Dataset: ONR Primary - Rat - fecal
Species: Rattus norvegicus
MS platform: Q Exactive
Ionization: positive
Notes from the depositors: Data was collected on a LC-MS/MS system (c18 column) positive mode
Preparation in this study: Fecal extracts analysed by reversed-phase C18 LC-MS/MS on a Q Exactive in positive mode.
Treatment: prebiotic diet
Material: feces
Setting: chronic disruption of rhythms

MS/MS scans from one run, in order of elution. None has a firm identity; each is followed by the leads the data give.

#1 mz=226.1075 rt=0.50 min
55.0548 : 209 [C4H7+ loss of C7H9NO4] / 59.0496 : 34 [C3H7O+ loss of C8H9NO3] / 70.0653 : 43 [C4H8N+ loss of C7H8O4] / 83.0494 : 98 [C5H7O+ loss of C6H9NO3] / 101.0599 : 326 [C5H9O2+ loss of C6H7NO2] /
102.0631 : 37 / 108.0444 : 78 [C6H6NO+ loss of C5H10O3] / 123.0918 : 123 / 124.0949 : 36 / 126.0551 : 745 [C6H8NO2+ loss of C5H8O2] /
166.1058 : 57 / 179.1180 : 61 / 181.1336 : 240 / 226.1073 : 1000 [C11H16NO4+ precursor]
Ion C11H16NO4+, likely [M+H]+ of C11H15NO4; structure open. Confidence 0.77.
Possible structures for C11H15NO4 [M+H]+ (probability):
5-(3-hydroxy-2-methyl-4-oxo-1-pyridinyl)pentanoic acid, Cc1c(O)c(=O)ccn1CCCCC(=O)O, p=0.24
something else, p=0.76

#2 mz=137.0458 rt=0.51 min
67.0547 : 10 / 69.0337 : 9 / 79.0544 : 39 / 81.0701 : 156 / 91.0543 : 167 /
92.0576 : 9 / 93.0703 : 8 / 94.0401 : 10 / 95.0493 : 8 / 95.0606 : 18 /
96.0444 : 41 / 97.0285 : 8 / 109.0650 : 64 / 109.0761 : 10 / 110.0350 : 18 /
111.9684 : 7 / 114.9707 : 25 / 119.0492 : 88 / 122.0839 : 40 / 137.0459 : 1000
Ion C5H5N4O+, likely [M+H]+ of C5H4N4O; structure open.

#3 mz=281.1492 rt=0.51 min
55.0548 : 303 [C4H7+] / 59.0498 : 45 [C3H7O+] / 70.0655 : 24 [C4H8N+] / 72.0811 : 53 [C4H10N+] / 83.0494 : 131 [C5H7O+ loss of C9H14N2O3] /
84.0809 : 23 [C5H10N+ loss of C9H11NO4] / 99.0440 : 24 [C5H7O2+ loss of C9H14N2O2] / 101.0598 : 535 [C5H9O2+ loss of C9H12N2O2] / 120.0806 : 28 [C8H10N+ loss of C6H11NO4] / 135.0917 : 229 [C8H11N2+ loss of C6H10O4] /
163.0867 : 308 [C9H11N2O+ loss of C5H10O3] / 181.0972 : 359 [C9H13N2O2+ loss of C5H8O2] / 281.1494 : 1000 [C14H21N2O4+ precursor]
Tentative composition C14H21N2O4+. Another ion of the same compound would help confirm this. Confidence 0.88.

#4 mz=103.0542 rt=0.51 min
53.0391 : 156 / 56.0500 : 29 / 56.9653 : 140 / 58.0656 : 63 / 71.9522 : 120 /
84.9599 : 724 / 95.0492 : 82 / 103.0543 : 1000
Composition C8H7+; not identified further. This scan alone may not settle the call.

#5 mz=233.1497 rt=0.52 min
56.0500 : 104 [C3H6N+ loss of C7H15NO4] / 72.0811 : 53 [C4H10N+ loss of C6H11NO4] / 74.0603 : 1000 [C3H8NO+ loss of C7H13NO3] / 86.0966 : 331 [C5H12N+ loss of C5H9NO4] / 101.0709 : 77 [C4H9N2O+ loss of C6H12O3] /
132.1019 : 332 [C6H14NO2+ loss of C4H7NO2] / 134.0813 : 43 [C5H12NO3+ loss of C5H9NO] / 169.1337 : 47 [C9H17N2O+ loss of CH2O2 + H2O] / 187.1443 : 319 [C9H19N2O2+ loss of CH2O2] / 215.1393 : 43 [C10H19N2O3+ loss of H2O] /
233.1502 : 131 [C10H21N2O4+ precursor]
Ion C10H21N2O4+, likely [M+H]+ of C10H20N2O4; structure open. Class: Carboxylic acids and derivatives. Confidence 0.98.
Possible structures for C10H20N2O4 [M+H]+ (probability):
Threonylleucine, CC(C)CC(NC(=O)C(N)C(C)O)C(=O)O, p=0.30
Thr-Ile, CCC(C)C(NC(=O)C(N)C(C)O)C(=O)O, p=0.10
something else, p=0.60

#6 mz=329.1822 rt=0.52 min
70.0655 : 308 [C4H8N+] / 72.0811 : 465 [C4H10N+] / 84.0810 : 199 [C5H10N+] / 86.0966 : 60 [C5H12N+] / 116.0708 : 508 [C5H10NO2+] /
127.0867 : 207 [C6H11N2O+] / 129.1023 : 66 [C6H13N2O+] / 141.1023 : 193 [C7H13N2O+ loss of C7H12N2O4] / 169.0966 : 238 [C8H13N2O2+ loss of C6H12N2O3] / 186.1239 : 1000 [C8H16N3O2+ loss of C6H9NO3] /
214.1188 : 265 [C9H16N3O3+ loss of C5H9NO2]
[M+H]+ of C14H24N4O5; a weak lead is Asn-Val-Pro, CC(C)C(NC(=O)C(N)CC(N)=O)C(=O)N1CCCC1C(=O)O or something close to it. Class: Carboxylic acids and derivatives. Confidence 0.61.
Possible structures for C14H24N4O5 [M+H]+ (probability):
Asn-Val-Pro, CC(C)C(NC(=O)C(N)CC(N)=O)C(=O)N1CCCC1C(=O)O, p=0.61
something else, p=0.39

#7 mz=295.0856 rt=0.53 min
81.0450 : 98 [C4H5N2+] / 84.0810 : 234 [C5H10N+] / 86.0966 : 74 / 120.0809 : 667 [C8H10N+ loss of C4H5N3O3S] / 122.0714 : 298 [C6H8N3+ loss of C6H7NO3S] /
123.0792 : 1000 [C6H9N3+•] / 129.1025 : 43 / 137.0948 : 108 [C7H11N3+•] / 148.0603 : 43 / 220.1083 : 50 [C11H14N3O2+ loss of CHNOS] /
295.0854 : 975 [C12H15N4O3S+ precursor]
Ion C12H15N4O3S+, likely [M+H]+ of C12H14N4O3S; structure open. Confidence 0.71.
Possible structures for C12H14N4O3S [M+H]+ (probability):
Cc1ncc(Cn2c(C)c(CC(=O)O)sc2=O)c(N)n1 (in silico), p=0.13
something else, p=0.87

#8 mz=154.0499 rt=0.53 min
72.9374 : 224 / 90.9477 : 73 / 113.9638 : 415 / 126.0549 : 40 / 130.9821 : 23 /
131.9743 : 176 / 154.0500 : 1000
Likely inorganic or metal-containing ion. Confidence 0.80.

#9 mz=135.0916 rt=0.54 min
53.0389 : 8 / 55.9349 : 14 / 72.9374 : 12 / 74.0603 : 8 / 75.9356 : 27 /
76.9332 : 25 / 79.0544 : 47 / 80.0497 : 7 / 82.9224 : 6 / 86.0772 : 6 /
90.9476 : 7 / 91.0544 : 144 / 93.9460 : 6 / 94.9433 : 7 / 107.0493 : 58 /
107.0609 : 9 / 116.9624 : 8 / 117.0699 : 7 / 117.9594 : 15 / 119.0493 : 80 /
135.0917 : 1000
Composition C8H11N2+; not identified further.

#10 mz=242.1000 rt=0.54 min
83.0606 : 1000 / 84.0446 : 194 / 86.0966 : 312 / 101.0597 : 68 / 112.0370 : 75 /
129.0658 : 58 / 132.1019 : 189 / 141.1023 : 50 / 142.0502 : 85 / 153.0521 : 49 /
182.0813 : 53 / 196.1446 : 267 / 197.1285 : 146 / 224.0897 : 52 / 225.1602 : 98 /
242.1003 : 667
Composition C9H17NNaO5+; not identified further.

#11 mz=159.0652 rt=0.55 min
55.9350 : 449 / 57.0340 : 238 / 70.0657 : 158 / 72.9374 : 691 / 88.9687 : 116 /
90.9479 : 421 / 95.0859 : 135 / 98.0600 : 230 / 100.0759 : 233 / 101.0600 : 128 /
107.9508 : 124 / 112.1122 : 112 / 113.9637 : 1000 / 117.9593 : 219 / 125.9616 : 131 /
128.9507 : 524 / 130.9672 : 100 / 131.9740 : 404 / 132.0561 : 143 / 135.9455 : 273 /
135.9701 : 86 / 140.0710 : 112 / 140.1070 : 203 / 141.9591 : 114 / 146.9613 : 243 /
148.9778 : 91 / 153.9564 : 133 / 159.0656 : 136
Small ions: 132.0561 C7H6N3+, 101.0600 C5H9O2+, 98.0600 C5H8NO+, 57.0340 C3H5O+. No formula scored well. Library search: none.

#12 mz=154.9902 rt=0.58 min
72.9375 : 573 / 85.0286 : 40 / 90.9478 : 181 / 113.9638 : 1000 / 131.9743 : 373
Likely inorganic or metal-containing ion. Confidence 0.80.

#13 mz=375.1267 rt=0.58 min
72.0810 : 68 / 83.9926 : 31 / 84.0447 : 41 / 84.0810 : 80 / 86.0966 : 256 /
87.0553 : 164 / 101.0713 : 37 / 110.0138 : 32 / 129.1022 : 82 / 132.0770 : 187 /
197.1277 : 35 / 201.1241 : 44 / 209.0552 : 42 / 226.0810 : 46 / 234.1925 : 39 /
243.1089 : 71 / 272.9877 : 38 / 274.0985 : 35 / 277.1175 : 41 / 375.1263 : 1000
Small ions: 129.1022 C6H13N2O+, 101.0713 C4H9N2O+, 87.0553 C3H7N2O+, 86.0966 C5H12N+, 84.0810 C5H10N+, 84.0447 C4H6NO+, 72.0810 C4H10N+. Possible markers: 86.0966 (leucine or isoleucine immonium), 84.0810 (lysine or pipecolate immonium), 84.0447 (glutamate or glutamine fragment). No formula scored well. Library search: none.

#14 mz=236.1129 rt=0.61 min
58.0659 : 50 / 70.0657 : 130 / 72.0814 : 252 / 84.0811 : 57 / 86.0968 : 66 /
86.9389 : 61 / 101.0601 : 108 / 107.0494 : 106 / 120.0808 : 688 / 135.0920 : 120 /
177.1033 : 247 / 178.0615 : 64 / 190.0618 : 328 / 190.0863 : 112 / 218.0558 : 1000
Tentative composition C9H18NO6+. This scan alone may not settle the call.

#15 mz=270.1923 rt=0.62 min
69.0450 : 53 [C3H5N2+] / 70.0657 : 47 [C4H8N+] / 83.0606 : 120 [C4H7N2+ loss of C8H17N3O2] / 97.0761 : 61 [C5H9N2+ loss of C7H15N3O2] / 114.1028 : 1000 [C5H12N3+ loss of C7H12N2O2] /
128.1078 : 64 [C7H14NO+ loss of C5H10N4O] / 170.1288 : 111 [C8H16N3O+ loss of C4H8N2O] / 177.9755 : 49 / 179.1294 : 104 [C9H15N4+ loss of C3H9NO2] / 183.1507 : 66 /
211.1448 : 125 [C11H19N2O2+ loss of CH5N3] / 270.1938 : 475 [C12H24N5O2+ precursor]
Tentative composition C12H24N5O2+. Class: Carboxylic acids and derivatives. Confidence 0.79.

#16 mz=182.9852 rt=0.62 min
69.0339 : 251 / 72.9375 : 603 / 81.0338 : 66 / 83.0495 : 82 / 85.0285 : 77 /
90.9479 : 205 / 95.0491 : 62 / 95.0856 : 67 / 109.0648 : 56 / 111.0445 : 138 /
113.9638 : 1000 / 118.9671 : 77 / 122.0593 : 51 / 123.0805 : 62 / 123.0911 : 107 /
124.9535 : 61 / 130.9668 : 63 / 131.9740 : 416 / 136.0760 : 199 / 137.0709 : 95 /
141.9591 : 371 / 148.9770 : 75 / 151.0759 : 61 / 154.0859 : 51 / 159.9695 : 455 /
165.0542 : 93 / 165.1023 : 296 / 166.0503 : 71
Reads as iron adduct ion (FeC5H7N2O2+). Confidence 0.94.

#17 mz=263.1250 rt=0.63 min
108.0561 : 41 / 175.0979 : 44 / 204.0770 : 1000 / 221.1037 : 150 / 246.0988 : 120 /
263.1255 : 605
Losses from the precursor: NH3 to 246.0988. No formula scored well. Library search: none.

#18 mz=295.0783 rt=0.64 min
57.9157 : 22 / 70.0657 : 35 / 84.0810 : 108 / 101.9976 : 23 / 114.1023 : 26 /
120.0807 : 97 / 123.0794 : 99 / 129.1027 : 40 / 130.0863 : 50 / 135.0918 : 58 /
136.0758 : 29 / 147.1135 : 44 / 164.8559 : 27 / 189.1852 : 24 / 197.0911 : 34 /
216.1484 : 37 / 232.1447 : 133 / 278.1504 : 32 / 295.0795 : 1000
Small ions: 130.0863 C6H12NO2+, 120.0807 C8H10N+, 114.1023 C5H12N3+, 84.0810 C5H10N+, 70.0657 C4H8N+. Possible markers: 120.0807 (phenylalanine immonium), 84.0810 (lysine or pipecolate immonium), 70.0657 (proline immonium). No formula scored well. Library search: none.

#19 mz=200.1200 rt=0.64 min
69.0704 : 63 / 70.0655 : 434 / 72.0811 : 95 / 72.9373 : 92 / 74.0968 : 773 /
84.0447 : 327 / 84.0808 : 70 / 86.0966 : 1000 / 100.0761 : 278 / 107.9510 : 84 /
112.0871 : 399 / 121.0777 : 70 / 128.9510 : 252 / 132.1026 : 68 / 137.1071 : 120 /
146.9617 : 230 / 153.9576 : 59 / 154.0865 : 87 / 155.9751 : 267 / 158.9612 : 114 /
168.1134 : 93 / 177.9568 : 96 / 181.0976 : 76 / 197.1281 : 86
Small ions: 137.1071 C8H13N2+, 112.0871 C5H10N3+, 86.0966 C5H12N+, 84.0808 C5H10N+, 74.0968 C4H12N+, 72.0811 C4H10N+, 70.0655 C4H8N+, 69.0704 C5H9+. Possible markers: 86.0966 (leucine or isoleucine immonium), 70.0655 (proline immonium). No formula scored well. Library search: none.
